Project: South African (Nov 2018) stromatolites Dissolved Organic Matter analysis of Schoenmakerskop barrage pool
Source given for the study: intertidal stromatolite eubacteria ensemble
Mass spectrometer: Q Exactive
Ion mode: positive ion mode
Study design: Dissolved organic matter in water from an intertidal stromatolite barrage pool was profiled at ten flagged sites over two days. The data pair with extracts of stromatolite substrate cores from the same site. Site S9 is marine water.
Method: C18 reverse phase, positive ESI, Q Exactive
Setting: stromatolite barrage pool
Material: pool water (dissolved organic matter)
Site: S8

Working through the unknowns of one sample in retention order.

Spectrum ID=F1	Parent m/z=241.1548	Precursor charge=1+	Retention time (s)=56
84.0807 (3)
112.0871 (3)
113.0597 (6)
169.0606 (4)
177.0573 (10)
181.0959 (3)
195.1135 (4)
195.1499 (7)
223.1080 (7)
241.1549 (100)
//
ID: Best ion formula, uncertain: C12H21N2O3+. The call may need more than this one scan. Estimated probability 0.68.
Peaks:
- 84.0807: C5H10N+
- 113.0597: C6H9O2+
- 169.0606: C7H9N2O3+ (C5H12 lost)
- 195.1135: C10H15N2O2+ (C2H6O lost)
- 195.1499: C11H19N2O+ (CH2O2 lost)
- 241.1549: precursor

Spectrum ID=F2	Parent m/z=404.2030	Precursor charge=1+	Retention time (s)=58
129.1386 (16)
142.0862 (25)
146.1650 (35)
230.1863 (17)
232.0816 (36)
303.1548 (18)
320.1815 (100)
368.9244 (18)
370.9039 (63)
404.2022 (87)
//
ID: Small ions: 146.1650 C7H20N3+, 142.0862 C7H12NO2+, 129.1386 C7H17N2+.

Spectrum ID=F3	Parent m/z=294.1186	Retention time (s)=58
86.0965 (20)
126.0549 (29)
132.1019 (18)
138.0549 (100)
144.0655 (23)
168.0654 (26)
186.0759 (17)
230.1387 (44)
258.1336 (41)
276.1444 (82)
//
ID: [M+H]+ of C11H19NO8; best candidate, uncertain: N-Acetylmuramic Acid, CC(=O)NC1C(O)OC(CO)C(O)C1OC(C)C(=O)O. Class: Organooxygen compounds. Estimated probability 0.60.
Candidates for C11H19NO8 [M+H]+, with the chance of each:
- N-Acetylmuramic Acid, CC(=O)NC1C(O)OC(CO)C(O)C1OC(C)C(=O)O, p=0.67
- other, p=0.33
Peaks:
- 86.0965: C5H12N+
- 126.0549: C6H8NO2+
- 132.1019: C6H14NO2+
- 138.0549: C7H8NO2+
- 144.0655: C6H10NO3+
- 168.0654: C8H10NO3+
- 186.0759: C8H12NO4+

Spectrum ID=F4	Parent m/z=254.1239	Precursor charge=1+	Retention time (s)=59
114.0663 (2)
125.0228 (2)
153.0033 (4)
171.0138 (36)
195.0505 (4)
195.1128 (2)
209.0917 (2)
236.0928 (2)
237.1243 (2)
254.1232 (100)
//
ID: Precursor loses C3H9N to 195.0505. Small ions: 114.0663 C4H8N3O+.

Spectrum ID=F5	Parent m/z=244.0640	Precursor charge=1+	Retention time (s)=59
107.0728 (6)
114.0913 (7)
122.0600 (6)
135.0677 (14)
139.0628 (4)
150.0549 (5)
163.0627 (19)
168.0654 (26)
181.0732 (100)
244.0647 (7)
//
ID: Formula candidates: C10H14NO4S+ (score 0.84, explains 91%). If right, neutral C10H13NO4S, [M+H]+. Under C10H14NO4S+: peaks explained: 168.0654 C8H10NO3+, 150.0549 C8H8NO2+, 122.0600 C7H8NO+, 114.0913 C6H12NO+.

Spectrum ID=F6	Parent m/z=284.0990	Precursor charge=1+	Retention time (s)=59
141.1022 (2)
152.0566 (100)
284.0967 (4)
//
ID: [M+H]+ of C10H13N5O5; a weak lead is Guanosine, Nc1nc2c(ncn2C2OC(CO)C(O)C2O)c(=O)[nH]1 or something close to it. Class: Purine nucleosides. Estimated probability 0.57.
Candidates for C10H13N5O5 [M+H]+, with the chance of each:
- Guanosine, Nc1nc2c(ncn2C2OC(CO)C(O)C2O)c(=O)[nH]1, p=0.18
- other, p=0.82
Peaks:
- 152.0566: C5H6N5O+
- 284.0967: precursor

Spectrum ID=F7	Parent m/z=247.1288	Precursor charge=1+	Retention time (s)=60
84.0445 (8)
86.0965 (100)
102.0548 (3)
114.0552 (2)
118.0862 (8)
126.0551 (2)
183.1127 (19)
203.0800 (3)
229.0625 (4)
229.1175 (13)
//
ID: Ion C10H19N2O5+, likely [M+H]+ of C10H18N2O5; structure open. Class: Carboxylic acids and derivatives. Estimated probability 0.98.
Candidates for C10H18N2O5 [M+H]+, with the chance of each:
- Leu-Asp, CC(C)CC(N)C(=O)NC(CC(=O)O)C(=O)O, p=0.06
- Ile-Asp, CCC(C)C(N)C(=O)NC(CC(=O)O)C(=O)O, p=0.05
- other, p=0.89
Peaks:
- 84.0445: C4H6NO+
- 86.0965: C5H12N+
- 118.0862: C5H12NO2+
- 183.1127: C9H15N2O2+ (CH2O2 + H2O lost)
- 229.1175: C10H17N2O4+ (H2O lost)

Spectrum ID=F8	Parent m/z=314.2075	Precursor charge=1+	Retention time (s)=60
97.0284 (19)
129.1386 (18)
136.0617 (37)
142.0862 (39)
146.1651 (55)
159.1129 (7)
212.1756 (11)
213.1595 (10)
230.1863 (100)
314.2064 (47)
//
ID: Formula candidates: C15H28N3O4+ (score 0.45, explains 84%). Small ions: 159.1129 C7H15N2O2+, 146.1651 C7H20N3+, 142.0862 C7H12NO2+, 136.0617 C5H6N5+, 129.1386 C7H17N2+, 97.0284 C5H5O2+.

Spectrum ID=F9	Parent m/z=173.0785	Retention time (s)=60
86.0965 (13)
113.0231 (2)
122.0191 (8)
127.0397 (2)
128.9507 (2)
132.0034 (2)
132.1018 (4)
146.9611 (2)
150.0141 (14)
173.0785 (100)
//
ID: Small ions: 113.0231 C5H5O3+.

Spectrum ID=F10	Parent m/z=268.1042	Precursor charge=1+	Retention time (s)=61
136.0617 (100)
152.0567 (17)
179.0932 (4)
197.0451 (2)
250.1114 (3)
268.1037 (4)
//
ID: Likely Adenosine, Nc1ncnc2c1ncn2C1OC(CO)C(O)C1O (C10H13N5O4, [M+H]+). Class: Purine nucleosides. Estimated probability 0.70.
Candidates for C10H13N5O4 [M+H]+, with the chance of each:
- Adenosine, Nc1ncnc2c1ncn2C1OC(CO)C(O)C1O, p=0.70
- other, p=0.30
Peaks:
- 136.0617: C5H6N5+ protonated adenine
- 152.0567: C5H6N5O+
- 268.1037: precursor

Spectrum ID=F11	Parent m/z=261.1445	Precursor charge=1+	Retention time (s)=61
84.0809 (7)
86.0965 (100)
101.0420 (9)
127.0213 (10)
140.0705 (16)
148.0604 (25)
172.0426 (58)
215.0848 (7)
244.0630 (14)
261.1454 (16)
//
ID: [M+H]+ of C11H20N2O5; a weak lead is Isoleucylglutamate, CCC(C)C(N)C(=O)NC(CCC(=O)O)C(=O)O or something close to it. Class: Carboxylic acids and derivatives. Estimated probability 0.51.
Peaks:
- 84.0809: C5H10N+
- 86.0965: C5H12N+
- 140.0705: C7H10NO2+
- 148.0604: C5H10NO4+
- 261.1454: precursor

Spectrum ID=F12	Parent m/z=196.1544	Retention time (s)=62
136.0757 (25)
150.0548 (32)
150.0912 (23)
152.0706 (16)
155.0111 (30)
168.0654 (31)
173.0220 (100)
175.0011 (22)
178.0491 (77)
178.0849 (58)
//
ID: Best ion formula, uncertain: C8H22NO4+. A better scan would help confirm this.

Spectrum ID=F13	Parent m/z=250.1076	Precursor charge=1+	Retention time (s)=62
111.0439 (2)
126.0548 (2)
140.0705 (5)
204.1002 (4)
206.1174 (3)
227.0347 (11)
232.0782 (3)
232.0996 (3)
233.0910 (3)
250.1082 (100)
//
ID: Composition C13H16NO4+; not identified further. A better scan would help confirm this.

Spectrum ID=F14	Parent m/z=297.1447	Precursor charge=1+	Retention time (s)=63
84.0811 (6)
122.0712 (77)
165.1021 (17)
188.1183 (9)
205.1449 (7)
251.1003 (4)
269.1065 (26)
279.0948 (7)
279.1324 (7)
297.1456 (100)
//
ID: Best ion formula, uncertain: C15H17N6O+. Estimated probability 0.74.
Peaks:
- 84.0811: C5H10N+
- 122.0712: C6H8N3+
- 165.1021: C9H13N2O+
- 188.1183: C11H14N3+
- 297.1456: precursor

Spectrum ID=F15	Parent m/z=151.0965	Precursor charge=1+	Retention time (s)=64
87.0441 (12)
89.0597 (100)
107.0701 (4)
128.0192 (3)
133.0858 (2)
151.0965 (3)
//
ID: Likely Triethylene glycol, OCCOCCOCCO (C6H14O4, [M+H]+). Class: Organooxygen compounds. Estimated probability 0.78.
Candidates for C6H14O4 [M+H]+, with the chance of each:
- Triethylene glycol, OCCOCCOCCO, p=0.78
- other, p=0.22
Peaks:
- 87.0441: C4H7O2+ (C2H8O2 lost)
- 89.0597: C4H9O2+ (piece *CCOCCO)
- 151.0965: precursor
